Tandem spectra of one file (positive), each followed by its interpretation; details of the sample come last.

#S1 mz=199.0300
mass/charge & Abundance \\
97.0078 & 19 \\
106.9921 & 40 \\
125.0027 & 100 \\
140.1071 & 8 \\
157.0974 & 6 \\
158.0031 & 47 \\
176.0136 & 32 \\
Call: No confident match or formula. tR 63 s.

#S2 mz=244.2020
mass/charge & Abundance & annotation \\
83.0857 & 4 & C6H11+ \\
100.1122 & 83 & C6H14N+ \\
117.1388 & 4 & C6H17N2+ \\
128.0705 & 4 & C6H10NO2+ \\
157.0969 & 5 & C7H13N2O2+ \\
209.1651 & 32 & C12H21N2O+ \\
227.1758 & 22 & C12H23N2O2+ \\
244.2022 & 100 & precursor \\
Call: Tentatively N'-(6-aminohexyl)hexanediamide, NCCCCCCNC(=O)CCCCC(N)=O (C12H25N3O2, [M+H]+). (p = 0.52). tR 64 s.
Candidates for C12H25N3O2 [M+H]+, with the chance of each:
N'-(6-aminohexyl)hexanediamide, NCCCCCCNC(=O)CCCCC(N)=O 0.52
other 0.48

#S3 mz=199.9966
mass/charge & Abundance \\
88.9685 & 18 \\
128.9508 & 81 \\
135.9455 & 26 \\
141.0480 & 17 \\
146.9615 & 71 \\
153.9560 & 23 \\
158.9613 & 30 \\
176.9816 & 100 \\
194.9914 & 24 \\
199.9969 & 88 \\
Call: Likely inorganic or metal-containing ion. (p = 0.80). tR 66 s.

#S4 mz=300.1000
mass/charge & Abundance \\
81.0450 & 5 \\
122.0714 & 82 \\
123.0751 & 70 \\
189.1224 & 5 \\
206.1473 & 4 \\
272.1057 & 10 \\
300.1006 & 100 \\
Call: Neutral losses: CO to 272.1057. Fragments with one fitting formula: 122.0714 C6H8N3+, 81.0450 C4H5N2+. tR 67 s.

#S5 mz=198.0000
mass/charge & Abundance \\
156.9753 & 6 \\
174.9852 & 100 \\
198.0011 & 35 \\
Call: Likely inorganic or metal-containing ion. (p = 0.80). tR 70 s.

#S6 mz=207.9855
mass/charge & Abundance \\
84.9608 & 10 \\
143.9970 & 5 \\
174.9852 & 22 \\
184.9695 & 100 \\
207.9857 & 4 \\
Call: Likely inorganic or metal-containing ion. (p = 0.80). tR 71 s.

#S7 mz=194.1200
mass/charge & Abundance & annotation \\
107.0491 & 4 & C7H7O+ \\
120.0809 & 3 & C8H10N+ \\
135.0442 & 43 & C8H7O2+ \\
141.9704 & 3 &  \\
142.9783 & 4 &  \\
149.0598 & 3 & C9H9O2+ \\
170.9733 & 6 &  \\
176.1067 & 6 & C11H14NO+ \\
181.0724 & 7 &  \\
194.1180 & 100 & precursor \\
Call: Ion C11H16NO2+, likely [M+H]+ of C11H15NO2; structure open. (p = 0.86). tR 80 s.
Candidates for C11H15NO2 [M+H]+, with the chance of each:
1,3-Benzodioxolylbutanamine, CCC(N)Cc1ccc2c(c1)OCO2 0.04
CNC(C)Cc1cccc(C(=O)O)c1 (in silico) 0.03
2-phenyl-2-(propan-2-ylamino)acetic acid, CC(C)NC(C(=O)O)c1ccccc1 0.03
other 0.90

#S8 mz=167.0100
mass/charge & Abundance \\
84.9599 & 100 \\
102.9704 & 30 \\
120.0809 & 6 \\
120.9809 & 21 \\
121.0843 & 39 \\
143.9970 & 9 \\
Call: Reads as calcium adduct ion (CaC3H8N2O2Na+). This scan alone may not settle the call. (p = 0.84). tR 85 s.

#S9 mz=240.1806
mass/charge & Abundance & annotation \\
89.0598 & 42 & C4H9O2+ \\
107.0704 & 5 & C4H11O3+ from *OCCOCCO \\
133.0861 & 28 &  \\
151.0969 & 6 & C6H15O4+ from *OCCOCCOCCO \\
177.1126 & 8 & C8H17O4+ \\
195.1230 & 100 & C8H19O5+ \\
Call: Likely 3,6,9,12-Tetraoxatetradecan-1-ol, CCOCCOCCOCCOCCO (C10H22O5, [M+NH4]+). Class: Organooxygen compounds. (p = 0.73). tR 88 s.
Candidates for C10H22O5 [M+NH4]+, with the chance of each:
3,6,9,12-Tetraoxatetradecan-1-ol, CCOCCOCCOCCOCCO 0.73
other 0.27

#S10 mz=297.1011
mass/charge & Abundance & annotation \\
122.0713 & 73 & C6H8N3+ \\
123.0791 & 11 & C6H9N3+• \\
154.0434 & 17 & C6H8N3S+ \\
163.0981 & 23 & C8H11N4+ \\
191.0929 & 28 & C9H11N4O+ \\
197.0855 & 7 & C8H13N4S+ \\
199.0646 & 8 & C7H11N4OS+ \\
237.1351 & 9 & C11H17N4O2+ \\
269.1075 & 7 & C11H17N4O2S+ \\
297.1015 & 100 & precursor \\
Call: Ion C12H17N4O3S+, likely [M+H]+ of C12H16N4O3S; structure open. (p = 0.73). tR 97 s.

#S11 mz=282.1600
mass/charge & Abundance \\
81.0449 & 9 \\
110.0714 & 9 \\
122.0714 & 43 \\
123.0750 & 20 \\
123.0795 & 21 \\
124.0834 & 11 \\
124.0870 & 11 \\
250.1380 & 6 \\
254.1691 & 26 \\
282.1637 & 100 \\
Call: Fragments with one fitting formula: 124.0870 C6H10N3+, 122.0714 C6H8N3+, 110.0714 C5H8N3+, 81.0449 C4H5N2+. tR 100 s.

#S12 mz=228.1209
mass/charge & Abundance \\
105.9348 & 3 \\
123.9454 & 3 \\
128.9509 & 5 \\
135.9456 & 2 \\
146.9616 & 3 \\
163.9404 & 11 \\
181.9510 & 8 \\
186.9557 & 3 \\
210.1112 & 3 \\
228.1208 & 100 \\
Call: Composition C9H19NNaO4+; not identified further. Another ion of the same compound would help confirm this. tR 110 s.

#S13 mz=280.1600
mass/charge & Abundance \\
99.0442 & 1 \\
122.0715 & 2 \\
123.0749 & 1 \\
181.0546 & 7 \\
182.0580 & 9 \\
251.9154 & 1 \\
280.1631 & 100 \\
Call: Fragments with one fitting formula: 122.0715 C6H8N3+. tR 120 s.

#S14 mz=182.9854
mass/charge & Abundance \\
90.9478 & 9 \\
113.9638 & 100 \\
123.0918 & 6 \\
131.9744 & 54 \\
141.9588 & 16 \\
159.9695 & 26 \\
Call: Likely inorganic or metal-containing ion. This scan alone may not settle the call. (p = 0.78). tR 129 s.

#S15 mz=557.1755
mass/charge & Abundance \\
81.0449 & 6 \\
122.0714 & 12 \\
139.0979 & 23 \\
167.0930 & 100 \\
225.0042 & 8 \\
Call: Formula candidates: C26H26N6NaO7+ 0.10. Fragments with one fitting formula: 167.0930 C7H11N4O+, 139.0979 C6H11N4+, 122.0714 C6H8N3+, 81.0449 C4H5N2+. tR 135 s.

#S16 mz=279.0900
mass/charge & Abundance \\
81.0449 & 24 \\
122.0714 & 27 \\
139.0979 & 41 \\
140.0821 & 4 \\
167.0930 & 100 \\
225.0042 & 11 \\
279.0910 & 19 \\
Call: Fragments with one fitting formula: 167.0930 C7H11N4O+, 139.0979 C6H11N4+, 122.0714 C6H8N3+, 81.0449 C4H5N2+. tR 136 s.

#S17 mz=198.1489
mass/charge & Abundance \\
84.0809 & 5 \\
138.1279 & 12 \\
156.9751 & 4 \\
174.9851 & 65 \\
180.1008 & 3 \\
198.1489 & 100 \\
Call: Composition C11H20NO2+; not identified further. This scan alone may not settle the call. tR 140 s.

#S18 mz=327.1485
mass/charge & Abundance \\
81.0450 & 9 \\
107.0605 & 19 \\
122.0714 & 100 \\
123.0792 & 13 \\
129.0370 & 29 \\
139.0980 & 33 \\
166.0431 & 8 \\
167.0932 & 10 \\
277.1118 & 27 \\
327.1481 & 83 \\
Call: Formula candidates: C14H23N4O3S+ 0.34. Fragments with one fitting formula: 167.0932 C7H11N4O+, 139.0980 C6H11N4+, 122.0714 C6H8N3+, 107.0605 C6H7N2+, 81.0450 C4H5N2+. tR 143 s.

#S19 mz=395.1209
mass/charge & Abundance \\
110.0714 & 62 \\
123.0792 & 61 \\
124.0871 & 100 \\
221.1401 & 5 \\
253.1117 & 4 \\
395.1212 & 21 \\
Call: Formula candidates: C17H23N4O3S2+ 0.52. The first would be C17H22N4O3S2 as [M+H]+. Assuming C17H23N4O3S2+: assigned ions: 253.1117 C11H17N4OS+, 124.0871 C6H10N3+, 110.0714 C5H8N3+. tR 144 s.

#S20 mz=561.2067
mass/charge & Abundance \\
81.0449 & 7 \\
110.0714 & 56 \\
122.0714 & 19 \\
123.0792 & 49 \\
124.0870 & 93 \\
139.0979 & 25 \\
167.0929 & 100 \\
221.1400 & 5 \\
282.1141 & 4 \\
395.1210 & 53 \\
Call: Fragments with one fitting formula: 167.0929 C7H11N4O+, 139.0979 C6H11N4+, 124.0870 C6H10N3+, 122.0714 C6H8N3+, 110.0714 C5H8N3+, 81.0449 C4H5N2+. tR 146 s.

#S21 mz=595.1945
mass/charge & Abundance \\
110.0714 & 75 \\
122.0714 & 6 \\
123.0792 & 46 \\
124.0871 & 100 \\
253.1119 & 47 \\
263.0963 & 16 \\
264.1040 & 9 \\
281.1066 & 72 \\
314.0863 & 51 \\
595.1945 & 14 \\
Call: Fragments with one fitting formula: 124.0871 C6H10N3+, 122.0714 C6H8N3+, 110.0714 C5H8N3+. tR 149 s.

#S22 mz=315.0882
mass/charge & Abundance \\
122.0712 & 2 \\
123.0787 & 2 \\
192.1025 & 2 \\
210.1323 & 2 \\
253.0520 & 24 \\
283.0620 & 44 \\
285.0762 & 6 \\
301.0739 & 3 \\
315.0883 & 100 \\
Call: Neutral losses: CH4O to 283.0620. Fragments with one fitting formula: 122.0712 C6H8N3+. tR 152 s.

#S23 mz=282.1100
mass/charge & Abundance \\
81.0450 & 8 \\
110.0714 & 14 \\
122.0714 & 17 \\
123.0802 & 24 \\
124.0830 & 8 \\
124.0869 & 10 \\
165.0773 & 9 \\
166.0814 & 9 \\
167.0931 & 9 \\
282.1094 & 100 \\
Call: Fragments with one fitting formula: 167.0931 C7H11N4O+, 124.0869 C6H10N3+, 123.0802 C8H11O+, 122.0714 C6H8N3+, 110.0714 C5H8N3+, 81.0450 C4H5N2+. tR 152 s.

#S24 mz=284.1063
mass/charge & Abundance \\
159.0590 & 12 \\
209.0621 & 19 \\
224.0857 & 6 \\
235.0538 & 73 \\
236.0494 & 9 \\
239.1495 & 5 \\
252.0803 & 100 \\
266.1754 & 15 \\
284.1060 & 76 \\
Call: Formula candidates: C12H18N3O3S+ 0.57. The first would be C12H17N3O3S as [M+H]+. Assuming C12H18N3O3S+: main product ions: 252.0803 C11H14N3O2S+, 236.0494 C10H10N3O2S+, 235.0538 C11H11N2O2S+, 224.0857 C10H14N3OS+, 159.0590 C6H11N2OS+. Neutral losses: CH4O to 252.0803. tR 153 s.

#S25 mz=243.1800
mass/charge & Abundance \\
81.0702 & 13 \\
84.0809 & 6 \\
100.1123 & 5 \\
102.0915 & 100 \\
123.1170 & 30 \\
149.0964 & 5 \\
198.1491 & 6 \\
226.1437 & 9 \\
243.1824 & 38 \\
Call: Fragments with one fitting formula: 102.0915 C5H12NO+, 84.0809 C5H10N+. tR 164 s.

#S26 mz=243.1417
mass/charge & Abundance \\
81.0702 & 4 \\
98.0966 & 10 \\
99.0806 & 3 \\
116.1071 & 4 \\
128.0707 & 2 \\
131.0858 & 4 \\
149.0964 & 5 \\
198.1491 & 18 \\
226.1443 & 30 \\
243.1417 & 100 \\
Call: Fragments with one fitting formula: 116.1071 C6H14NO+, 99.0806 C6H11O+, 81.0702 C6H9+. tR 171 s.

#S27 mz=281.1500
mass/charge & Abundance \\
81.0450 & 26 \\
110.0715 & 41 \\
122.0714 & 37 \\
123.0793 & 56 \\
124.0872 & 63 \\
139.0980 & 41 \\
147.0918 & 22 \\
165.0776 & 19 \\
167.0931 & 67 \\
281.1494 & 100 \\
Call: Ion formula probably C14H21N2O4+. This scan alone may not settle the call. tR 172 s.

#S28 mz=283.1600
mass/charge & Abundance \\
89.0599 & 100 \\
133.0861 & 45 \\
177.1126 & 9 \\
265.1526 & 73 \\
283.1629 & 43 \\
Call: Unknown. tR 175 s.

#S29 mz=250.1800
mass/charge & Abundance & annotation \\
91.0544 & 50 & C7H7+ \\
158.1179 & 24 & C8H16NO2+ \\
226.9236 & 4 &  \\
232.1162 & 21 &  \\
250.1807 & 100 & precursor \\
Call: Ion C15H24NO2+, likely [M]+ of C15H24NO2; structure open. This scan alone may not settle the call. (p = 0.82). tR 175 s.
Candidates, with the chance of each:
C[N+](C)(CCCCCC(=O)O)Cc1ccccc1 as [M]+ (in silico) 0.17
8-(benzylamino)octanoic acid, O=C(O)CCCCCCCNCc1ccccc1 as [M+H]+ 0.03
other 0.80

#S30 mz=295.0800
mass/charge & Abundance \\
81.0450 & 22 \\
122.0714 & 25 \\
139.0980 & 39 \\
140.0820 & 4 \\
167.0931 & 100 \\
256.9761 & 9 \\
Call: Fragments with one fitting formula: 167.0931 C7H11N4O+, 139.0980 C6H11N4+, 122.0714 C6H8N3+, 81.0450 C4H5N2+. tR 179 s.

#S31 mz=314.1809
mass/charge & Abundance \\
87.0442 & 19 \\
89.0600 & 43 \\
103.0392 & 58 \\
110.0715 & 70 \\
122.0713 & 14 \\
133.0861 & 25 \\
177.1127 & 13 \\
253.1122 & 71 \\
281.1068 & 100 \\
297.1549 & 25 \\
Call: Ion C12H28NO8+, likely [M+NH4]+ of C12H24O8; structure open. tR 179 s.

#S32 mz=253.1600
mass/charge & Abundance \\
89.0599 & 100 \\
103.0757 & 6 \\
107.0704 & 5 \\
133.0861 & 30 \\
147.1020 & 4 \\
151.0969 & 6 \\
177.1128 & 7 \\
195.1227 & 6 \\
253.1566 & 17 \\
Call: Fragments with one fitting formula: 133.0861 C6H13O3+, 107.0704 C4H11O3+, 103.0757 C5H11O2+, 89.0599 C4H9O2+. tR 181 s.

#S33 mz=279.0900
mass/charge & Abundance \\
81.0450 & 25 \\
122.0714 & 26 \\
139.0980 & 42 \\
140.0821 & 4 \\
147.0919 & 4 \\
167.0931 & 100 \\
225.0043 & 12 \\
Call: Fragments with one fitting formula: 167.0931 C7H11N4O+, 139.0980 C6H11N4+, 122.0714 C6H8N3+, 81.0450 C4H5N2+. tR 185 s.

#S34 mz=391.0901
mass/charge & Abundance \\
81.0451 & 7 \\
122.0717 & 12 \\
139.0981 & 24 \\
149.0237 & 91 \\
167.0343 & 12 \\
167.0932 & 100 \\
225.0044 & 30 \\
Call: Fragments with one fitting formula: 167.0932 C7H11N4O+, 139.0981 C6H11N4+, 122.0717 C6H8N3+, 81.0451 C4H5N2+. tR 187 s.

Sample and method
MS platform: Q-Exactive
Material: culture dissolved organic matter
Extract: filtered (DOM)
Run type: medium control
Data set: Pseudonitzschia Metabolomes
Keywords: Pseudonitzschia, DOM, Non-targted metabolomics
